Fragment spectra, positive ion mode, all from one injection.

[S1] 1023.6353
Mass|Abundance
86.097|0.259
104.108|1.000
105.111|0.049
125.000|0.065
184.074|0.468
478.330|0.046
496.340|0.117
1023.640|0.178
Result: Small ions: 104.108 C5H14NO+, 86.097 C5H12N+. Possible markers: 104.108 (choline). It comes off at 3.9 min.

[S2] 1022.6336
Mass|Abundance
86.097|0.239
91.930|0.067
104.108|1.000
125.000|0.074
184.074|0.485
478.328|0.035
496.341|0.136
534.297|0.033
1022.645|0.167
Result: Small ions: 104.108 C5H14NO+, 86.097 C5H12N+. Possible markers: 104.108 (choline). It comes off at 3.9 min.

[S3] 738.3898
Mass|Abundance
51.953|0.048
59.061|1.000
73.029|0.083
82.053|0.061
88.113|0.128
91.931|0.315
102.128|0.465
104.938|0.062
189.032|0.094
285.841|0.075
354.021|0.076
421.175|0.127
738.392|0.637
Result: [M+K]+ of C42H57N3O6; best candidate, uncertain: Antioxidant TH-1790, Cc1cc(C(C)(C)C)c(O)c(C)c1Cn1c(=O)n(Cc2c(C)cc(C(C)(C)C)c(O)c2C)c(=O)n(Cc2c(C)cc(C(C)(C)C)c(O)c2C)c1=O. Another ion of the same compound would help confirm this. It comes off at 5.5 min.
Annotated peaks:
738.392 C42H57KN3O6+ (precursor)
421.175 C19H30KN2O6+
189.032 C9H10KO2+
102.128 C6H16N+
88.113 C5H14N+
73.029 C3H5O2+
59.061 C2H7N2+

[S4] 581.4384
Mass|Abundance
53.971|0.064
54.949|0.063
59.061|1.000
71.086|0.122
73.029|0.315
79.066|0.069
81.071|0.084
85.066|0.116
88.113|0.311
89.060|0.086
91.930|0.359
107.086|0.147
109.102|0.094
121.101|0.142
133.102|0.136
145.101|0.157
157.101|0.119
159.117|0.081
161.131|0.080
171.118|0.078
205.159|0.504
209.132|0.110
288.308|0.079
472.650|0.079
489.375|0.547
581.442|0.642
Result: Ion C41H57O2+, likely [M+H]+ of C41H56O2; structure open. A better scan would help confirm this. It comes off at 6.0 min.
Annotated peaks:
581.442 C41H57O2+ (precursor)
489.375 C34H49O2+ (loss of C7H8)
209.132 C16H17+
205.159 C14H21O+
171.118 C13H15+
159.117 C12H15+
157.101 C12H13+
145.101 C11H13+
133.102 C10H13+
121.101 C9H13+
109.102 C8H13+
107.086 C8H11+
85.066 C5H9O+
81.071 C6H9+
73.029 C3H5O2+
71.086 C5H11+

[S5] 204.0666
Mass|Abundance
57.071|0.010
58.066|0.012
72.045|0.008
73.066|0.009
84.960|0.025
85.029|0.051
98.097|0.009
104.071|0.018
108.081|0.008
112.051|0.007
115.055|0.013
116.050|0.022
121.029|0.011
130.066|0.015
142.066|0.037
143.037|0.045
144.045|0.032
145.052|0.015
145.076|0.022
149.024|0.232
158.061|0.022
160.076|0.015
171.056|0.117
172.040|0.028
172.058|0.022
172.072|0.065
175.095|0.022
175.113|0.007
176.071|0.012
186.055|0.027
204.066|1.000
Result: Likely metal adduct ion. It comes off at 1.9 min.

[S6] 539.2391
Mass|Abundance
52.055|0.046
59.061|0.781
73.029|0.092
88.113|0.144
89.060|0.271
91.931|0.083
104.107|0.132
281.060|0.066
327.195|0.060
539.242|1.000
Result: Tentative composition C32H36NaO6+. Another ion of the same compound would help confirm this. It comes off at 3.4 min.

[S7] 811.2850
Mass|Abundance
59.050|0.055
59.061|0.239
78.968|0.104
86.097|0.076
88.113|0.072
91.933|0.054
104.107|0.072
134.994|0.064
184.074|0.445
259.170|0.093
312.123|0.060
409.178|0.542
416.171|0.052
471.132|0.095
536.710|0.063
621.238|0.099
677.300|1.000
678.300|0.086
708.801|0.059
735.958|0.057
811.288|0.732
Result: Small ions: 104.107 C5H14NO+, 88.113 C5H14N+, 86.097 C5H12N+, 59.061 C2H7N2+, 59.050 C3H7O+. It comes off at 5.3 min.

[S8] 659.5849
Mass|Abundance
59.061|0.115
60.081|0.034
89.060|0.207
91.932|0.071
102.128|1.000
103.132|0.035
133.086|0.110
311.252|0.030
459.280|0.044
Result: Small ions: 102.128 C6H16N+, 89.060 C4H9O2+, 59.061 C2H7N2+. Possible markers: 89.060 (polyethylene glycol unit). It comes off at 8.3 min.

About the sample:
Species: Homo sapiens
Acquired on: Q-Exactive
Preparation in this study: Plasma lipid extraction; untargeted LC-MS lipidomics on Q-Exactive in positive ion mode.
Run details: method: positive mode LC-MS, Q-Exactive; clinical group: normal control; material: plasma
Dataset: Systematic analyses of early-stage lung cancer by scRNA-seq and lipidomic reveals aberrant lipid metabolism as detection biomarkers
